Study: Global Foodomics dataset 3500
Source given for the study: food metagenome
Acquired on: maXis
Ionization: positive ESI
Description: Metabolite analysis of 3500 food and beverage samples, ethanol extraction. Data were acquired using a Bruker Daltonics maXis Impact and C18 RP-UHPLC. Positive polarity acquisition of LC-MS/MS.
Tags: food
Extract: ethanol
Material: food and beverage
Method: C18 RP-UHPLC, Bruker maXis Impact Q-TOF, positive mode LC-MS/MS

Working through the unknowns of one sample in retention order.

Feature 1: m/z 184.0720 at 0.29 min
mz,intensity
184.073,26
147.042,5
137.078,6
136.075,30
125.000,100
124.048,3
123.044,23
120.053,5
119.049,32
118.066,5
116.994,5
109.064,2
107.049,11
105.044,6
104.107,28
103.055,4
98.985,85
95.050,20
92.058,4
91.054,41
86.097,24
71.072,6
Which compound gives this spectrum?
[M]+ of C5H15NO4P, probably Phosphocholine, C[N+](C)(C)CCOP(=O)([O-])O.
Possible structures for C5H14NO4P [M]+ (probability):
  89% Phosphocholine, C[N+](C)(C)CCOP(=O)([O-])O
  11% other
Peak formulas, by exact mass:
  184.073: precursor
  125.000: C2H6O4P+
  104.107: C5H14NO+ choline
  98.985: H4O4P+
  86.097: C5H12N+

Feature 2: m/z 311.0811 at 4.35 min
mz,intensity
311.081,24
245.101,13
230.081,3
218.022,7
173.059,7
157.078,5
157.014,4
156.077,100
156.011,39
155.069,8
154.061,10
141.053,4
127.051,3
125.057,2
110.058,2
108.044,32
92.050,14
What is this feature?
[M+H]+ of C12H14N4O4S, probably Sulfadimethoxine, COc1cc(NS(=O)(=O)c2ccc(N)cc2)nc(OC)n1.
Possible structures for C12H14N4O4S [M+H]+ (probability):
  79% Sulfadimethoxine, COc1cc(NS(=O)(=O)c2ccc(N)cc2)nc(OC)n1
  9% sulphamoprine, COc1cc(OC)nc(NS(=O)(=O)c2ccc(N)cc2)n1
  5% Sulfadoxine, COc1ncnc(NS(=O)(=O)c2ccc(N)cc2)c1OC
  7% other
Peak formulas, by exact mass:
  311.081: precursor
  218.022: C6H8N3O4S+
  156.077: C6H10N3O2+
  156.011: C6H6NO2S+
  155.069: C8H11O3+
  154.061: C6H8N3O2+
  108.044: C6H6NO+
  92.050: C6H6N+

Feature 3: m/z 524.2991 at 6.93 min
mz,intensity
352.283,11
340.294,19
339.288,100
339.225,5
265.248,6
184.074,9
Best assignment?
A weak lead: LPS 18:1, C24H46NO9P, [M+H]+.
Peak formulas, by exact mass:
  352.283: C21H38NO3+
  339.288: C21H39O3+
  184.074: C5H15NO4P+

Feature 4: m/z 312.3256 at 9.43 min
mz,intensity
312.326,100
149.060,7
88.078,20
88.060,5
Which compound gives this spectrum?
Ion formula probably C20H42NO+.

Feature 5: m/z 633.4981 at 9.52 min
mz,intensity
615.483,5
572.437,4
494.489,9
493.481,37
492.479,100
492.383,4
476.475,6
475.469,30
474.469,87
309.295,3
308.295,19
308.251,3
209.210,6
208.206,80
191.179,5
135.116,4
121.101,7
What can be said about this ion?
Likely the lipid PE-Cer 32:1;O2 (C34H69N2O6P, [M+H]+).
Peak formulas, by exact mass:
  615.483: C34H68N2O5P+
  492.479: C32H62NO2+
  492.383: C26H55NO5P+
  474.469: C32H60NO+
  308.295: C20H38NO+
  208.206: C14H26N+
  191.179: C14H23+
  121.101: C9H13+

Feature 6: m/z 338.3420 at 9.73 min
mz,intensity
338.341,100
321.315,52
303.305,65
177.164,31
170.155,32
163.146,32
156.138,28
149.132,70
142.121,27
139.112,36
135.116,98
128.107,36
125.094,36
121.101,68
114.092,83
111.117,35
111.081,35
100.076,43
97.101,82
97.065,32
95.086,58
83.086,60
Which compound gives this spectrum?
Ion formula C22H44NO+; adduct and structure open.
Peak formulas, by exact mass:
  338.341: precursor
  321.315: C22H41O+
  303.305: C22H39+
  177.164: C13H21+
  156.138: C9H18NO+
  149.132: C11H17+
  139.112: C9H15O+
  128.107: C7H14NO+
  121.101: C9H13+
  114.092: C6H12NO+
  111.117: C8H15+
  111.081: C7H11O+
  100.076: C5H10NO+
  97.101: C7H13+
  97.065: C6H9O+
  95.086: C7H11+
  83.086: C6H11+

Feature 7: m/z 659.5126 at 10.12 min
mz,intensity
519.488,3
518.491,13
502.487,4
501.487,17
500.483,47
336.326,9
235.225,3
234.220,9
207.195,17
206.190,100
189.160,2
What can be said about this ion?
Likely the lipid PE-Cer 34:2;O2 (C36H71N2O6P, [M+H]+).
Peak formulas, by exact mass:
  518.491: C34H64NO2+
  500.483: C34H62NO+
  336.326: C22H42NO+
  234.220: C16H28N+
  206.190: C14H24N+

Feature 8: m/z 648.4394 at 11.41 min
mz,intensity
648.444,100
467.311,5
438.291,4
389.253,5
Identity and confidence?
Ion formula probably C39H63NNaO3S+. A better scan would help confirm this.
Peak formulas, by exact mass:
  648.444: precursor
  438.291: C27H43NaOS+•
  389.253: C24H37O2S+

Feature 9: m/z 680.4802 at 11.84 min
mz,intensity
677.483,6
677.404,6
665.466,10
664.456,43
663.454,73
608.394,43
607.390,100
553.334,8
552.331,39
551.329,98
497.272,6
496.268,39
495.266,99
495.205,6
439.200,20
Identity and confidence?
[M+NH4]+ of C42H63O4P, probably Tris(2,4-di-tert-butylphenyl)phosphate, CC(C)(C)c1ccc(OP(=O)(Oc2ccc(C(C)(C)C)cc2C(C)(C)C)Oc2ccc(C(C)(C)C)cc2C(C)(C)C)c(C(C)(C)C)c1. Likely class: Organic phosphoric acids and derivatives.
Possible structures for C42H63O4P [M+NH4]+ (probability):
  80% Tris(2,4-di-tert-butylphenyl)phosphate, CC(C)(C)c1ccc(OP(=O)(Oc2ccc(C(C)(C)C)cc2C(C)(C)C)Oc2ccc(C(C)(C)C)cc2C(C)(C)C)c(C(C)(C)C)c1
  20% other
Peak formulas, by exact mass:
  663.454: C42H64O4P+
  607.390: C38H56O4P+
  551.329: C34H48O4P+
  495.266: C30H40O4P+

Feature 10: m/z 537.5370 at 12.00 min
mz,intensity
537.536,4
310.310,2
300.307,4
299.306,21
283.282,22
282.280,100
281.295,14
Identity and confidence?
Tentatively N-[2-(hexadecanoylamino)ethyl]hexadecanamide, CCCCCCCCCCCCCCCC(=O)NCCNC(=O)CCCCCCCCCCCCCCC or a related isomer (C34H68N2O2, [M+H]+).
Possible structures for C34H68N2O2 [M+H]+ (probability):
  68% N-[2-(hexadecanoylamino)ethyl]hexadecanamide, CCCCCCCCCCCCCCCC(=O)NCCNC(=O)CCCCCCCCCCCCCCC
  32% other
Peak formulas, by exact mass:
  537.536: precursor
  299.306: C18H39N2O+
  282.280: C18H36NO+
  281.295: C18H37N2+
